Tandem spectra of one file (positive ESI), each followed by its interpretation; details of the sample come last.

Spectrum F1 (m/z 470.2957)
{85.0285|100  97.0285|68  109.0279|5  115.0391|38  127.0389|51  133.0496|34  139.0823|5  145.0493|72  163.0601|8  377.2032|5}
C21H44NO10+; most likely C21H40O10 as [M+NH4]+. No structure assigned. Likely class: Fatty Acyls. Elutes at 220 s.
Peaks: 85.0285 C4H5O2+; 97.0285 C5H5O2+; 109.0279 C6H5O2+; 115.0391 C5H7O3+; 127.0389 C6H7O3+; 133.0496 C5H9O4+; 145.0493 C6H9O4+; 163.0601 C6H11O5+

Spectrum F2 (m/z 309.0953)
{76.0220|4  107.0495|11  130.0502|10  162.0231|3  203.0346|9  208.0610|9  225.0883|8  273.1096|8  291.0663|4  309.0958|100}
Fragments with one fitting formula: 130.0502 C5H8NO3+, 107.0495 C7H7O+. Elutes at 35 s.

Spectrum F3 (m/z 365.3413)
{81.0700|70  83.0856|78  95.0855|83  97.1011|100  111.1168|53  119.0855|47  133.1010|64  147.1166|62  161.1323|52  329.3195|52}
C24H45O2+; most likely C24H44O2 as [M+H]+. No structure assigned. A better scan would help confirm this. Elutes at 352 s.
Peaks: 81.0700 C6H9+; 83.0856 C6H11+; 95.0855 C7H11+; 97.1011 C7H13+; 111.1168 C8H15+; 119.0855 C9H11+; 133.1010 C10H13+; 147.1166 C11H15+; 161.1323 C12H17+; 329.3195 C24H41+ loss of 2 H2O

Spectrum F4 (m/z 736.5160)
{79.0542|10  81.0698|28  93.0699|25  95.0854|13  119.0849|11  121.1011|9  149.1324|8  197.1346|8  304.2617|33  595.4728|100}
Fragments with one fitting formula: 149.1324 C11H17+, 121.1011 C9H13+, 119.0849 C9H11+, 95.0854 C7H11+, 93.0699 C7H9+, 81.0698 C6H9+, 79.0542 C6H7+. Tentative formulas, best first: C45H70NO7+ (77% of fragment height). Elutes at 376 s.

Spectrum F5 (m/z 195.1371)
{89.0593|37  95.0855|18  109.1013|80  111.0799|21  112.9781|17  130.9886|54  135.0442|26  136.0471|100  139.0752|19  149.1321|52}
Ion formula C12H19O2+; adduct and structure open. Elutes at 251 s.
Peaks: 95.0855 C7H11+; 109.1013 C8H13+ loss of C4H6O2; 111.0799 C7H11O+ loss of C5H8O; 139.0752 C8H11O2+ loss of C4H8; 149.1321 C11H17+ loss of CH2O2

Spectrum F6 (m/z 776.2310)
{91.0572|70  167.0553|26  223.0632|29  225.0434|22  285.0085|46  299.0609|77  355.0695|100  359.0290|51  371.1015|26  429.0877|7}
Likely siloxane background ion. Elutes at 374 s.

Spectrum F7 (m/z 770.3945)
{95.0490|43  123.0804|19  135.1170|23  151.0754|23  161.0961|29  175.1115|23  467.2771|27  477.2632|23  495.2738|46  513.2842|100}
C38H60NO15+; most likely C38H56O15 as [M+NH4]+. No structure assigned. Elutes at 222 s.
Peaks: 95.0490 C6H7O+; 123.0804 C8H11O+; 135.1170 C10H15+; 151.0754 C9H11O2+; 161.0961 C11H13O+; 175.1115 C12H15O+; 467.2771 C29H39O5+; 513.2842 C30H41O7+

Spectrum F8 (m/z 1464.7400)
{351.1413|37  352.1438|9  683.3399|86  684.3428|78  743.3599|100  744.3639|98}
Ion formula probably C76H112NaO26+. The selected precursor is its M+1 isotope peak. Elutes at 224 s.

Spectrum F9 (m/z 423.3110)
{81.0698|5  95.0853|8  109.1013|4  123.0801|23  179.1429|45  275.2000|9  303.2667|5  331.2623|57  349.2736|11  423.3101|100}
C25H43O5+; most likely C25H42O5 as [M+H]+. No structure assigned. Elutes at 314 s.
Structure candidates for C25H42O5 [M+H]+, most likely first: 0.16 CCCCCc1oc(C=CCCCCCCCCC(=O)OCC(O)CO)c(C)c1C (in silico); 0.84 not listed
Peaks: 81.0698 C6H9+; 95.0853 C7H11+; 109.1013 C8H13+; 123.0801 C8H11O+; 179.1429 C12H19O+; 275.2000 C18H27O2+; 303.2667 C21H35O+; 331.2623 C22H35O2+ loss of C3H8O3; 349.2736 C22H37O3+ loss of C3H6O2; 423.3101 C25H43O5+ (precursor)

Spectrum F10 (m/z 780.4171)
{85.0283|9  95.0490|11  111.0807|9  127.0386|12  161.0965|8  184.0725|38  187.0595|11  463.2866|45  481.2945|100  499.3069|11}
Fragments with one fitting formula: 111.0807 C7H11O+, 95.0490 C6H7O+, 85.0283 C4H5O2+. Elutes at 241 s.

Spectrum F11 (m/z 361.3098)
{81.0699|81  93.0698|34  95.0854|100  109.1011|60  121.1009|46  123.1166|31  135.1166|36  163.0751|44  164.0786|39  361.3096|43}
Tentatively the lipid FA 24:3;O (C24H42O3, [M+H-H2O]+). Elutes at 316 s.
Peaks: 81.0699 C6H9+; 93.0698 C7H9+; 95.0854 C7H11+; 109.1011 C8H13+; 121.1009 C9H13+; 123.1166 C9H15+; 135.1166 C10H15+; 163.0751 C10H11O2+; 361.3096 C24H41O2+ (precursor)

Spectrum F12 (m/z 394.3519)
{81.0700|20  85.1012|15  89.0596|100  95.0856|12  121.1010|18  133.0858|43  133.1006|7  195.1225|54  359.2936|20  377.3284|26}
[M+NH4]+ of C21H44O5; a weak lead is 2-[2-[2-(2-tridecoxyethoxy)ethoxy]ethoxy]ethanol, CCCCCCCCCCCCCOCCOCCOCCOCCO or something close to it. A better scan would help confirm this. Elutes at 337 s.
Structure candidates for C21H44O5 [M+NH4]+, most likely first: 0.58 2-[2-[2-(2-tridecoxyethoxy)ethoxy]ethoxy]ethanol, CCCCCCCCCCCCCOCCOCCOCCOCCO; 0.42 not listed
Peaks: 81.0700 C6H9+; 85.1012 C6H13+; 95.0856 C7H11+; 121.1010 C9H13+; 133.1006 C10H13+; 195.1225 C8H19O5+

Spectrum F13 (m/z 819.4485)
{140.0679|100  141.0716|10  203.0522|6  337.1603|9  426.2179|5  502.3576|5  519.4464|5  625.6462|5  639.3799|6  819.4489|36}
Ion formula C42H68NaO14+; adduct and structure open. A better scan would help confirm this. Much of the strong signal is not assigned to this ion. Elutes at 193 s.

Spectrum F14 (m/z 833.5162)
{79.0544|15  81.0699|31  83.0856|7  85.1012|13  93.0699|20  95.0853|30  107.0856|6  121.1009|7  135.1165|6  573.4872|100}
Tentatively the lipid PI 34:3 (C43H77O13P, [M+H]+). Elutes at 314 s.
Peaks: 79.0544 C6H7+; 81.0699 C6H9+; 83.0856 C6H11+; 85.1012 C6H13+; 93.0699 C7H9+; 95.0853 C7H11+; 107.0856 C8H11+; 121.1009 C9H13+; 135.1165 C10H15+; 573.4872 C37H65O4+

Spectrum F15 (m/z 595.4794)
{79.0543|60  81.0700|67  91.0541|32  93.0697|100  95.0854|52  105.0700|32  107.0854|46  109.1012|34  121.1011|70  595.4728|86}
Fragments with one fitting formula: 121.1011 C9H13+, 109.1012 C8H13+, 107.0854 C8H11+, 105.0700 C8H9+, 95.0854 C7H11+, 93.0697 C7H9+, 91.0541 C7H7+, 81.0700 C6H9+, 79.0543 C6H7+. Often a marker: 91.0541 (benzyl or tropylium); isomers are possible. Tentative formulas, best first: C33H63N4O5+ (100% of fragment height). Elutes at 319 s.

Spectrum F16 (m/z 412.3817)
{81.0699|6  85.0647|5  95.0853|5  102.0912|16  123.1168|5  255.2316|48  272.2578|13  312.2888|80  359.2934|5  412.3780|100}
Fragments with one fitting formula: 123.1168 C9H15+, 102.0912 C5H12NO+, 95.0853 C7H11+, 85.0647 C5H9O+, 81.0699 C6H9+. Elutes at 317 s.

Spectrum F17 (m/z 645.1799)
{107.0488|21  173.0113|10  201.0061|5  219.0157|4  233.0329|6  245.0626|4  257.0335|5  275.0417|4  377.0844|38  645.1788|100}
Ion formula probably C29H34NaO15+. Elutes at 123 s.
Peaks: 107.0488 C7H7O+; 245.0626 C8H14NaO7+; 645.1788 C29H34NaO15+ (precursor)

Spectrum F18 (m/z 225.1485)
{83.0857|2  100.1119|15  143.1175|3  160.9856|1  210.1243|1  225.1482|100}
Ion formula probably C13H21O3+. The call may need more than this one scan. Elutes at 250 s.

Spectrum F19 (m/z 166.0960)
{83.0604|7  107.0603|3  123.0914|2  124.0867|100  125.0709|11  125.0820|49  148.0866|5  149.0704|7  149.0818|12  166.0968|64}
Fragments with one fitting formula: 148.0866 C8H10N3+, 125.0820 C5H9N4+, 125.0709 C6H9N2O+, 124.0867 C6H10N3+, 83.0604 C4H7N2+. Elutes at 461 s.

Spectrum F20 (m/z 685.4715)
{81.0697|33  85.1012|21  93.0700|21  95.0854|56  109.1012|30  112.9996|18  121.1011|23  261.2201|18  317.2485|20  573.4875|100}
Fragments with one fitting formula: 121.1011 C9H13+, 109.1012 C8H13+, 95.0854 C7H11+, 93.0700 C7H9+, 85.1012 C6H13+, 81.0697 C6H9+. Tentative formulas, best first: C38H71O6P2+ (100% of fragment height). Elutes at 354 s.

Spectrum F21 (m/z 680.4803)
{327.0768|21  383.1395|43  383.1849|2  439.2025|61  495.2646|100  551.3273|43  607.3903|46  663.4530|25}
[M+NH4]+ of C42H63O4P, probably Tris(2,4-di-tert-butylphenyl)phosphate, CC(C)(C)c1ccc(OP(=O)(Oc2ccc(C(C)(C)C)cc2C(C)(C)C)Oc2ccc(C(C)(C)C)cc2C(C)(C)C)c(C(C)(C)C)c1. Likely class: Organic phosphoric acids and derivatives. Elutes at 449 s.
Structure candidates for C42H63O4P [M+NH4]+, most likely first: 0.84 Tris(2,4-di-tert-butylphenyl)phosphate, CC(C)(C)c1ccc(OP(=O)(Oc2ccc(C(C)(C)C)cc2C(C)(C)C)Oc2ccc(C(C)(C)C)cc2C(C)(C)C)c(C(C)(C)C)c1; 0.16 not listed
Peaks: 327.0768 C18H16O4P+; 383.1395 C22H24O4P+; 439.2025 C26H32O4P+; 495.2646 C30H40O4P+; 551.3273 C34H48O4P+; 607.3903 C38H56O4P+ loss of C4H11N; 663.4530 C42H64O4P+ loss of NH3

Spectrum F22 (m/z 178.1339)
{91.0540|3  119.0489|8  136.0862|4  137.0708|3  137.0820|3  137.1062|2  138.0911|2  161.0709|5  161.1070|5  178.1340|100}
Ion formula probably C10H16N3+. The call may need more than this one scan. Elutes at 463 s.

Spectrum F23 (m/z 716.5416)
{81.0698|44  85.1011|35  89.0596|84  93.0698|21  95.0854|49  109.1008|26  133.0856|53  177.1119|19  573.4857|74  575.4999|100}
Fragments with one fitting formula: 109.1008 C8H13+, 95.0854 C7H11+, 93.0698 C7H9+, 89.0596 C4H9O2+, 85.1011 C6H13+, 81.0698 C6H9+. Often a marker: 89.0596 (polyethylene glycol unit); isomers are possible. Elutes at 340 s.

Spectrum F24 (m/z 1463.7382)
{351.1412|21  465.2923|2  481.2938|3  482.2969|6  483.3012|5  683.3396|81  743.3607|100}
Ion formula probably C76H112NaO26+. Much of the strong signal is not assigned to this ion. Elutes at 223 s.

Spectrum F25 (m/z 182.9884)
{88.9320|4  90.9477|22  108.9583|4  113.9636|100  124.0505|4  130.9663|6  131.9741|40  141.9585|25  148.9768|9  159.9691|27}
Likely inorganic or metal-containing ion. Elutes at 318 s.

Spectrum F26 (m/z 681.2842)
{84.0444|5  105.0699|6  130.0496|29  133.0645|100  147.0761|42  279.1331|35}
Fragments with one fitting formula: 147.0761 C5H11N2O3+, 130.0496 C5H8NO3+, 105.0699 C8H9+, 84.0444 C4H6NO+. Tentative formulas, best first: C32H45N2O14+ (100% of fragment height). Elutes at 89 s.

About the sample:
Species: Cucumis melo and Bacillus subtilis
Instrument: Q Exactive
Preparation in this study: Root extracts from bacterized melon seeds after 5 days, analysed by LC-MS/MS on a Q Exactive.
Time: 5 days
Setting: root position: inicio
Material: seed root
Genotype: pks knockout
Data set: Bacterized roots 3
